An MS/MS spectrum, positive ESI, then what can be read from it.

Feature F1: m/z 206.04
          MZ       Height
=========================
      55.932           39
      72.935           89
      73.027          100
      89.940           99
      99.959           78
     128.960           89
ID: Likely inorganic or metal-containing ion. This scan alone may not settle the call. Confidence 0.78. It comes off at 40 s.

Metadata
Sample origin: Mus musculus
MS platform: ABI Sciex 5600 TripleTOF
Study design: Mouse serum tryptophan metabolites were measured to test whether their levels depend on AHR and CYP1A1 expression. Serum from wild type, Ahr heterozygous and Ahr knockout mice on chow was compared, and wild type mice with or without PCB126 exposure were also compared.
Material: serum
Treatment: none (chow diet)
Genotype: Ahr knockout (Ahr-/-)
Sample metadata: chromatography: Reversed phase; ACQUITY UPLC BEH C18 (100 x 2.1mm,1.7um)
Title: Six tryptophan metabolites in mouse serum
